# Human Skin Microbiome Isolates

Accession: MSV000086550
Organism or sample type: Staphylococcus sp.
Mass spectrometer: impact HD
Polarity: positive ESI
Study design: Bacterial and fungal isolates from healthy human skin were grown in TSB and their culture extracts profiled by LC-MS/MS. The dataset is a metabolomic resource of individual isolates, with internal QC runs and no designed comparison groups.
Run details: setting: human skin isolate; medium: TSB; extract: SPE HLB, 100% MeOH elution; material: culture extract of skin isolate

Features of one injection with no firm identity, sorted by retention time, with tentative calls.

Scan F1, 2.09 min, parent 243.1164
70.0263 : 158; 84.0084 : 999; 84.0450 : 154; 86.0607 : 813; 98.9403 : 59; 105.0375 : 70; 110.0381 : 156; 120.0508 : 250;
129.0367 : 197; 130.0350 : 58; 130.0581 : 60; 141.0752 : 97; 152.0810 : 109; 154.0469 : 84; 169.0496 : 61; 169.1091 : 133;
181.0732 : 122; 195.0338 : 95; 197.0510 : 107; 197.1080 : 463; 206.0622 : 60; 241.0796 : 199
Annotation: Low-mass fragments fit 84.0084 C3H2NO2+. No formula scored well. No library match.

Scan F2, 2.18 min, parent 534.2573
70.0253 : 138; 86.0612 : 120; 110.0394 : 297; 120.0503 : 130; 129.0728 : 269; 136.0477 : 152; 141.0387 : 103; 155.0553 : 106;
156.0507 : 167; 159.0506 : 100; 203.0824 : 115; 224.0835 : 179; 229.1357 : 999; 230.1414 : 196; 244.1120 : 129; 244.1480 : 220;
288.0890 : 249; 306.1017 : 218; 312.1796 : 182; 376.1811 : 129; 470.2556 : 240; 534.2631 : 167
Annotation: No formula scored well. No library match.

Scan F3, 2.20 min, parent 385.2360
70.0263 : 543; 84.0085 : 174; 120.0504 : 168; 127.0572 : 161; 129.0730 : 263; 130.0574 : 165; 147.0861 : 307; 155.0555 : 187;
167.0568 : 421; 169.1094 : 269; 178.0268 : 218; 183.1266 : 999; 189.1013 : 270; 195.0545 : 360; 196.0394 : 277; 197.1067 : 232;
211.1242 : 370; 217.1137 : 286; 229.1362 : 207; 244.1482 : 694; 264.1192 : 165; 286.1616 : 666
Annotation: Low-mass fragments fit 167.0568 C6H7N4O2+, 84.0085 C3H2NO2+. No formula scored well. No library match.

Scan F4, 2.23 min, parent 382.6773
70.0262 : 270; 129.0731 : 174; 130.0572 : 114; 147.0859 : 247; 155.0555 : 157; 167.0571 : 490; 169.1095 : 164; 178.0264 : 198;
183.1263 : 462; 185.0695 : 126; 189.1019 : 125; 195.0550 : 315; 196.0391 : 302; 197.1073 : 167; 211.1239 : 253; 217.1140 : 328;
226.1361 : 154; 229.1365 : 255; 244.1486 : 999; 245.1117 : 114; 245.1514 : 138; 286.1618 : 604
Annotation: No formula scored well. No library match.

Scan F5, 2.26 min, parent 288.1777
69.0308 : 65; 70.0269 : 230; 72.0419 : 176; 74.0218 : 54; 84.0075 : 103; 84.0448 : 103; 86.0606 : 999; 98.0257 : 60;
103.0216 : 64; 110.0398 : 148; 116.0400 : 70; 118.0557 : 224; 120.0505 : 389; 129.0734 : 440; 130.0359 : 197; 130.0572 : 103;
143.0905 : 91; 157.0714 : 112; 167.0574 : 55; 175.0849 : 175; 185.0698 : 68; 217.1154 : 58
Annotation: Reads as magnesium adduct ion (MgC11H26N3O4+). (p = 0.55)

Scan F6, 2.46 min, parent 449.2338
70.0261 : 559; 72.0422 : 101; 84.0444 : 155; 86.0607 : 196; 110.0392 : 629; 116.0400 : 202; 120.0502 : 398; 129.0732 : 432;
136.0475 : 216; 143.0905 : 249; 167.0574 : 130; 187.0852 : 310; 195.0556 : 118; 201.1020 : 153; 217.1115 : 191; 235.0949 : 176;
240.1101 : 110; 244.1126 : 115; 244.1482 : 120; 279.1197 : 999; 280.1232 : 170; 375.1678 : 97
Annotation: Low-mass fragments fit 84.0444 C4H6NO+. Often a marker: 84.0444 (glutamate or glutamine fragment); isomers are possible. No formula scored well. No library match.

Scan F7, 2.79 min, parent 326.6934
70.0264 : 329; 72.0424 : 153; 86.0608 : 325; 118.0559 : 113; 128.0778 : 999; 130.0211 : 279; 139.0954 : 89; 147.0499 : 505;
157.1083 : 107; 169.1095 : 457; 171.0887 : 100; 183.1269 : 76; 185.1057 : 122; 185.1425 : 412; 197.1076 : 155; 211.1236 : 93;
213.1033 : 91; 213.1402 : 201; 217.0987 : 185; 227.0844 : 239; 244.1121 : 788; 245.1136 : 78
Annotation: No formula scored well. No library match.

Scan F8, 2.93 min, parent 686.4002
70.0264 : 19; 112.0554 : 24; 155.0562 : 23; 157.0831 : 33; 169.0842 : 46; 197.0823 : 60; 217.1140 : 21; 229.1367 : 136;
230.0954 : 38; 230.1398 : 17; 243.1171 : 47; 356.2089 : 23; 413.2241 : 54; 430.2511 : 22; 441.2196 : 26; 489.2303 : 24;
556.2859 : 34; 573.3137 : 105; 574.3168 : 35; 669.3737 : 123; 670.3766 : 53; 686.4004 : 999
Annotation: Losses from the precursor: NH3 to 669.3737. No formula scored well. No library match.

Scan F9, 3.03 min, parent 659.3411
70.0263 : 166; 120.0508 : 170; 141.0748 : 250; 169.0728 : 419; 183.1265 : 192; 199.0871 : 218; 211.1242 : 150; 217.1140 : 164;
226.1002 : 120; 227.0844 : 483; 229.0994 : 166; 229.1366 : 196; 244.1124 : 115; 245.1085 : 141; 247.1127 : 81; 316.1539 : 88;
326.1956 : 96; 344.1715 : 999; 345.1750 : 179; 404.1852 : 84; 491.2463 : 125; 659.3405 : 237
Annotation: Tentative composition C32H47N6O9+. This spectrum alone may not be enough to confirm it. (p = 0.69).
Possible structures for C32H46N6O9 [M+H]+ (probability): CC(N)C(=O)N1CCCC1C(=O)NC(Cc1ccccc1)C(=O)N1CCCC1C(=O)NC(CCC(=O)O)C(=O)NC(C(=O)O)C(C)C (in silico) 15%; other 85%
Assigned peaks: m/z 169.0728 C6H9N4O2+; m/z 199.0871 C12H11N2O+; m/z 244.1124 C18H14N+; m/z 245.1085 C5H17N4O7+; m/z 247.1127 C18H15O+; m/z 316.1539 C18H22NO4+; m/z 326.1956 C17H28NO5+; m/z 404.1852 C25H26NO4+; m/z 491.2463 C19H35N6O9+ (loss of C13H12); m/z 659.3405 C32H47N6O9+ precursor

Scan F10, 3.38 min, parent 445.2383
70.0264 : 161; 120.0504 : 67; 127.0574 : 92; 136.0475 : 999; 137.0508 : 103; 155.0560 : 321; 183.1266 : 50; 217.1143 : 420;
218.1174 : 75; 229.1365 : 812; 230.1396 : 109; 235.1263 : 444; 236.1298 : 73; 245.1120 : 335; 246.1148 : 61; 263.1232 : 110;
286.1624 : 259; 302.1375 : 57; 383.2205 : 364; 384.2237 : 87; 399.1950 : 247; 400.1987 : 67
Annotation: Reads as magnesium adduct ion (MgC17H38N2O8Na+). (p = 0.53)

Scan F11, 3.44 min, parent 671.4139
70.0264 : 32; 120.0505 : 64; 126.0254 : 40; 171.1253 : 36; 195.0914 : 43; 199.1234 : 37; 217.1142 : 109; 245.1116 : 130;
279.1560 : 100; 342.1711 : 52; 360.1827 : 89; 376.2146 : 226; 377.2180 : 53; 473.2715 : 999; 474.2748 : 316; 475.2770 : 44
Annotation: Tentative composition C35H55N6O7+. This spectrum alone may not be enough to confirm it. (p = 0.57).
Assigned peaks: m/z 195.0914 C13H11N2+; m/z 245.1116 C8H15N5O4+•; m/z 360.1827 C21H22N5O+; m/z 376.2146 C24H28N2O2+•; m/z 473.2715 C20H37N6O7+ (loss of C15H18)

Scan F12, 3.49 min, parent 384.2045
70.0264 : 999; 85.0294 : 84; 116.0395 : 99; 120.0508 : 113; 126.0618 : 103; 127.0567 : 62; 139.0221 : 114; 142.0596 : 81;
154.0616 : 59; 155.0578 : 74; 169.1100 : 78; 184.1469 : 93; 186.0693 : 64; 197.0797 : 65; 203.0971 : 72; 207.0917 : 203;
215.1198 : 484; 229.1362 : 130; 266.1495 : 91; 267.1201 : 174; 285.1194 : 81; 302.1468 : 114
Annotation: No formula scored well. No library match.

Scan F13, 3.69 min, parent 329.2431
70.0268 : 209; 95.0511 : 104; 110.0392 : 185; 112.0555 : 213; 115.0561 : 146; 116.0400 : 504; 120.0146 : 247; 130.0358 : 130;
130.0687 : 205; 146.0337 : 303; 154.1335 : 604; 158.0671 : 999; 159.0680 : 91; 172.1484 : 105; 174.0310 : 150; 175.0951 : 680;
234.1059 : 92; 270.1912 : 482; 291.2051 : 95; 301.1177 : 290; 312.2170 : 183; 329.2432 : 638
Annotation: Losses from the precursor: NH3 to 312.2170. Low-mass fragments fit 154.1335 C8H16N3+. No formula scored well. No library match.

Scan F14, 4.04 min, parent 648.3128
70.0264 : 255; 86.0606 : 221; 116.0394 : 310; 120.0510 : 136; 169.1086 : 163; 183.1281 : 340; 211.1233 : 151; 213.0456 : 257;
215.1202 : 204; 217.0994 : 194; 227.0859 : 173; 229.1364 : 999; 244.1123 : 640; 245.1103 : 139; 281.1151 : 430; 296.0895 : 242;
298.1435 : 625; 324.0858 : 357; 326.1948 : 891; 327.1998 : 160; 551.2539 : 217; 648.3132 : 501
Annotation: Low-mass fragments fit 169.1086 C7H13N4O+, 86.0606 C4H8NO+. No formula scored well. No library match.

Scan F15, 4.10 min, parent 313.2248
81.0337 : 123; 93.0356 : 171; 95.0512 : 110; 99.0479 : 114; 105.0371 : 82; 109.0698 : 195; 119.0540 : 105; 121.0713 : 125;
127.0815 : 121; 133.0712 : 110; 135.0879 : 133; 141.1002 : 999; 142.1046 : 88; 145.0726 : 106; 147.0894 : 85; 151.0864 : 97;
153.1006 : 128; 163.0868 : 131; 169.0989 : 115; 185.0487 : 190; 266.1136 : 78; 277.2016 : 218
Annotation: Low-mass fragments fit 151.0864 C8H11N2O+, 81.0337 C5H5O+. No formula scored well. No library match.

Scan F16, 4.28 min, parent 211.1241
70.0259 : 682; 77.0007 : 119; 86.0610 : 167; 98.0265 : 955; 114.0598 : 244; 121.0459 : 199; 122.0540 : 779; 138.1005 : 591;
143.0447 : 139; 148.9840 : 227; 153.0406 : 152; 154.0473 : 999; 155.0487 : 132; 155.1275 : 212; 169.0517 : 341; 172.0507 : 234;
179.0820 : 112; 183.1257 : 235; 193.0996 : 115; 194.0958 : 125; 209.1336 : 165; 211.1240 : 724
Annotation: No formula scored well. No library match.

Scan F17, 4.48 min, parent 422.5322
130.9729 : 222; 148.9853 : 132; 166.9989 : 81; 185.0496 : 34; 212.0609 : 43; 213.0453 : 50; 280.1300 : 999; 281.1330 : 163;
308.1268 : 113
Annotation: Likely inorganic or metal-containing ion. A better scan would help confirm this. (p = 0.78)

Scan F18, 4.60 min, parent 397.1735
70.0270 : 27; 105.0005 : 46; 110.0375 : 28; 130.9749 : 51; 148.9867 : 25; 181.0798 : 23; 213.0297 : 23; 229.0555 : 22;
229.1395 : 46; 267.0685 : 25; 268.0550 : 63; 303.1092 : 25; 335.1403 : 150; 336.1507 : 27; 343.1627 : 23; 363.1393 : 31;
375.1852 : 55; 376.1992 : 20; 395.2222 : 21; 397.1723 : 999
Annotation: Tentative composition C20H26N2NaO5+. A better scan would help confirm this.

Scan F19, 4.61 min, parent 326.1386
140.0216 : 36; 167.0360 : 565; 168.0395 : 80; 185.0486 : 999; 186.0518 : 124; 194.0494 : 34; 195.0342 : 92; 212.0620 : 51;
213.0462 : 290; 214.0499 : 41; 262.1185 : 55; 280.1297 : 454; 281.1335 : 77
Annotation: Likely formula C19H19NO4 ([M+H]+, ion C19H20NO4+).

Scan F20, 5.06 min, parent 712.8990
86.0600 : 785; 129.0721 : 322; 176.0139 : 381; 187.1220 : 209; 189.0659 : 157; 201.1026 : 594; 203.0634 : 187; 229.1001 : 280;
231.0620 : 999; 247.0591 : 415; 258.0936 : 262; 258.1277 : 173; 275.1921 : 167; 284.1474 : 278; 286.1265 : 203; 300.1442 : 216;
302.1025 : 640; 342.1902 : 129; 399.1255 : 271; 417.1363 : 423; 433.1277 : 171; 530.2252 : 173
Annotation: Low-mass fragments fit 86.0600 C4H8NO+. No formula scored well. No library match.

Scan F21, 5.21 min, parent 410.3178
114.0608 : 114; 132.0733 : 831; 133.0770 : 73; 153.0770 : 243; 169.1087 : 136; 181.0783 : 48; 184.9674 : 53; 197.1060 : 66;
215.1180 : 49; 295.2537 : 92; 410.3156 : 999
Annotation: Low-mass fragments fit 169.1087 C7H13N4O+, 153.0770 C6H9N4O+. No formula scored well. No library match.

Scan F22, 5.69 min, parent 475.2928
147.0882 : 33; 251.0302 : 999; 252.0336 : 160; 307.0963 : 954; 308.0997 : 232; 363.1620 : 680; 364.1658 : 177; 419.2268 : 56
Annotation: Tentative composition C26H35N8O+. Another ion of the same compound would help confirm this. Some main peaks are unassigned, so the spectrum may be mixed.
